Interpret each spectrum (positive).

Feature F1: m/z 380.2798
Dominant [> 60 %] at m/z 102.1277 [C6H16N+].
ID: Ion formula probably C22H38NO4+. This scan alone may not settle the call. Estimated probability 0.82. RT 10.7 min. Energy setting: 22.5.

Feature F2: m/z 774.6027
Dominant [> 60 %] at m/z 633.5811 [C41H77O4+].
Minor [5–25 %] at m/z 184.0738 [C5H15NO4P+].
Trace [≤ 5 %] at m/z 95.9754 / 185.0860 / 382.8656 / 431.8892 / 535.2469 / 570.9424 / 588.2913 / 713.1547.
ID: Ion formula probably C43H85NO8P+. Class: Glycerophospholipids. Estimated probability 0.85. RT 10.7 min. Energy setting: 22.5.

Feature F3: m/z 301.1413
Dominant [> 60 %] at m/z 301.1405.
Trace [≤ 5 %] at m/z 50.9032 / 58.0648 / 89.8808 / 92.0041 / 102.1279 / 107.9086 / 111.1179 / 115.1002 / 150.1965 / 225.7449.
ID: Composition C16H22NaO4+; not identified further. Another ion of the same compound would help confirm this. RT 10.8 min. Energy setting: 22.5.

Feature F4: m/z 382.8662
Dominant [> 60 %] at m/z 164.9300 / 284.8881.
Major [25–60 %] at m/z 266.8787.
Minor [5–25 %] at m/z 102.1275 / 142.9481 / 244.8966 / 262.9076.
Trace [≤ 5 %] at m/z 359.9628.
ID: Reads as inorganic or metal-containing ion. Estimated probability 0.80. RT 10.8 min. Energy setting: 22.5.

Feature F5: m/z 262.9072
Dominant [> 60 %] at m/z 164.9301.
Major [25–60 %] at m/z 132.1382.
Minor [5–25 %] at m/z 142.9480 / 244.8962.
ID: Reads as inorganic or metal-containing ion. Estimated probability 0.80. RT 10.8 min. Energy setting: 22.5.

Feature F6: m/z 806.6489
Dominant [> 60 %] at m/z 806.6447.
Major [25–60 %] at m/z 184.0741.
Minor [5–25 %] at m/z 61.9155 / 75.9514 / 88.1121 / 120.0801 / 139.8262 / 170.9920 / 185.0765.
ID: Low-mass fragments fit 120.0801 C8H10N+, 88.1121 C5H14N+. No formula scored well. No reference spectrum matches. RT 10.8 min. Energy setting: 22.5.

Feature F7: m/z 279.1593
Dominant [> 60 %] at m/z 149.0234 [C8H5O3+].
Trace [≤ 5 %] at m/z 205.0859.
ID: Likely formula C16H22O4 ([M+H]+, ion C16H23O4+). Class: Benzene and substituted derivatives. Estimated probability 0.73. RT 10.8 min. Energy setting: 22.5.
Chance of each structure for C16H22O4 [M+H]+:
  0.44 Dibutyl phthalate, CCCCOC(=O)c1ccccc1C(=O)OCCCC
  0.07 Diisobutyl phthalate, CC(C)COC(=O)c1ccccc1C(=O)OCC(C)C
  0.06 Butyl isobutyl phthalate, CCCCOC(=O)c1ccccc1C(=O)OCC(C)C
  0.05 Octyl hydrogen phthalate, CCCCCCCCOC(=O)c1ccccc1C(=O)O
  0.38 other

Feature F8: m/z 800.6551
Dominant [> 60 %] at m/z 184.0733 [C5H15NO4P+].
Minor [5–25 %] at m/z 659.5989 [C43H79O4+].
Trace [≤ 5 %] at m/z 800.6468 [C46H91NO7P+ precursor].
ID: Probably PC O-38:2, C46H90NO7P, as [M+H]+. Estimated probability 0.86. RT 10.8 min. Energy setting: 22.5.

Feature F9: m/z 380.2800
Dominant [> 60 %] at m/z 102.1277 [C6H16N+].
ID: Ion formula probably C22H38NO4+. Estimated probability 0.53. RT 10.8 min. Energy setting: 22.5.

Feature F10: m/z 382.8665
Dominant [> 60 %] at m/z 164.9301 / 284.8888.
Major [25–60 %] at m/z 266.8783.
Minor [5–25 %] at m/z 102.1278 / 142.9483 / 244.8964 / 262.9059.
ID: Reads as inorganic or metal-containing ion. Estimated probability 0.80. RT 10.9 min. Energy setting: 22.5.

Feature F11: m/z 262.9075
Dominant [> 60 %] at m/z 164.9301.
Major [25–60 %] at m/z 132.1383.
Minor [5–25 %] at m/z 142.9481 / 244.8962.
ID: Reads as inorganic or metal-containing ion. Estimated probability 0.80. RT 10.9 min. Energy setting: 22.5.

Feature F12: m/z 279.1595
Dominant [> 60 %] at m/z 149.0234 [C8H5O3+].
Trace [≤ 5 %] at m/z 57.0702 / 205.0859.
ID: Likely formula C16H22O4 ([M+H]+, ion C16H23O4+). Class: Benzene and substituted derivatives. Estimated probability 0.73. RT 11.0 min. Energy setting: 22.5.
Chance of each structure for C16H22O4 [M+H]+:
  0.44 Dibutyl phthalate, CCCCOC(=O)c1ccccc1C(=O)OCCCC
  0.07 Diisobutyl phthalate, CC(C)COC(=O)c1ccccc1C(=O)OCC(C)C
  0.06 Butyl isobutyl phthalate, CCCCOC(=O)c1ccccc1C(=O)OCC(C)C
  0.05 Octyl hydrogen phthalate, CCCCCCCCOC(=O)c1ccccc1C(=O)O
  0.38 other

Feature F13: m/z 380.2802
Dominant [> 60 %] at m/z 102.1277 [C6H16N+].
ID: Ion formula probably C22H38NO4+. This scan alone may not settle the call. Estimated probability 0.76. RT 11.0 min. Energy setting: 22.5.

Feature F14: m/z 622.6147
Dominant [> 60 %] at m/z 604.6017 [C40H78NO2+ (loss of H2O)].
Minor [5–25 %] at m/z 88.1123 [C5H14N+] / 256.2617 / 299.2072 / 386.8384 / 404.8459 / 426.8297 / 488.7798.
Trace [≤ 5 %] at m/z 93.1077 / 104.1003 / 160.0480 / 181.9532 / 182.0940 / 323.7027.
ID: Likely formula C40H79NO3 ([M+H]+, ion C40H80NO3+). Class: Sphingolipids. This scan alone may not settle the call. Estimated probability 0.93. RT 11.0 min. Energy setting: 22.5.

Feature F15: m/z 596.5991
Dominant [> 60 %] at m/z 578.5864 [C38H76NO2+ (loss of H2O)].
Minor [5–25 %] at m/z 88.1120 [C5H14N+] / 207.2460 / 256.2630 [C16H34NO+] / 284.2958 [C18H38NO+] / 312.3274 [C20H42NO+] / 596.5952 [C38H78NO3+ precursor].
Trace [≤ 5 %] at m/z 290.7896 / 475.0879.
ID: Probably Cer 38:0;O2, C38H77NO3, as [M+H]+. Estimated probability 0.72. RT 11.0 min. Energy setting: 22.5.

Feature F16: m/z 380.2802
Dominant [> 60 %] at m/z 102.1277 [C6H16N+].
ID: Ion formula probably C22H38NO4+. Estimated probability 0.82. RT 11.1 min. Energy setting: 22.5.

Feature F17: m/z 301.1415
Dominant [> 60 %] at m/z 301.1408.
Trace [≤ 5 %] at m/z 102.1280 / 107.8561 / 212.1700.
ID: Composition C16H22NaO4+; not identified further. Another ion of the same compound would help confirm this. RT 11.1 min. Energy setting: 22.5.

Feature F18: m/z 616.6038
Dominant [> 60 %] at m/z 262.2525 [C18H32N+].
Minor [5–25 %] at m/z 250.2542 [C17H32N+] / 280.2646 [C18H34NO+] / 420.8176 / 616.6022 [C41H78NO2+ precursor].
Trace [≤ 5 %] at m/z 297.9591 / 304.2521 / 350.8710 / 402.8068 / 409.9975 / 500.7803 / 534.2905.
ID: Likely formula C41H79NO3 ([M+H-H2O]+, ion C41H78NO2+). This scan alone may not settle the call. Estimated probability 0.87. RT 11.2 min. Energy setting: 22.5.

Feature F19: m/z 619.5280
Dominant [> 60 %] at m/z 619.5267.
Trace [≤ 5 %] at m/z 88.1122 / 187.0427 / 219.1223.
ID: Composition C37H72NaO5+; not identified further. Another ion of the same compound would help confirm this. RT 11.2 min. Energy setting: 22.5.

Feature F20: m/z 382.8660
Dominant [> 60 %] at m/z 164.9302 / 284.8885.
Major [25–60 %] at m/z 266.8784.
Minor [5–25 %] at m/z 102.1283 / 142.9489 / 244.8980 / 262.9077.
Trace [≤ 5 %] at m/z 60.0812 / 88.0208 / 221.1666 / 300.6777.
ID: Reads as inorganic or metal-containing ion. Estimated probability 0.80. RT 11.2 min. Energy setting: 22.5.

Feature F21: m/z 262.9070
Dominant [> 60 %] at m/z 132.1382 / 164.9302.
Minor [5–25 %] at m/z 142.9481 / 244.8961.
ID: Reads as inorganic or metal-containing ion. Estimated probability 0.80. RT 11.2 min. Energy setting: 22.5.

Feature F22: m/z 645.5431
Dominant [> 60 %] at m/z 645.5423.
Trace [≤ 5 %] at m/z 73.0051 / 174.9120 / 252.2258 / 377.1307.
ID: Composition C39H74NaO5+; not identified further. Another ion of the same compound would help confirm this. RT 11.2 min. Energy setting: 22.5.

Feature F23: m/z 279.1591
Dominant [> 60 %] at m/z 149.0233 [C8H5O3+].
Trace [≤ 5 %] at m/z 57.0702 / 205.0858.
ID: Likely formula C16H22O4 ([M+H]+, ion C16H23O4+). Class: Benzene and substituted derivatives. Estimated probability 0.72. RT 11.2 min. Energy setting: 22.5.
Chance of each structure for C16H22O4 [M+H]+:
  0.44 Dibutyl phthalate, CCCCOC(=O)c1ccccc1C(=O)OCCCC
  0.07 Diisobutyl phthalate, CC(C)COC(=O)c1ccccc1C(=O)OCC(C)C
  0.06 Butyl isobutyl phthalate, CCCCOC(=O)c1ccccc1C(=O)OCC(C)C
  0.05 Octyl hydrogen phthalate, CCCCCCCCOC(=O)c1ccccc1C(=O)O
  0.38 other

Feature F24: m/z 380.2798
Dominant [> 60 %] at m/z 102.1277 [C6H16N+].
ID: Ion formula probably C22H38NO4+. Estimated probability 0.53. RT 11.3 min. Energy setting: 22.5.

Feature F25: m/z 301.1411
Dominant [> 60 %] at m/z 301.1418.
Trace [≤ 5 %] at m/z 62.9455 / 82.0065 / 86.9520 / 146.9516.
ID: Ion formula probably C16H22NaO4+. RT 11.3 min. Energy setting: 22.5.

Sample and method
Organism: Homo sapiens
Mass spectrometer: Thermo Q Exactive Orbitrap
This injection: strain: HepG2; treatment: desaturase inhibitor; method: Reversed phase; Acquity CSH C18 (100 x 2.1mm, 1.7um); material: HepG2 cells; time: 24 h; variable: SDC_i
Title: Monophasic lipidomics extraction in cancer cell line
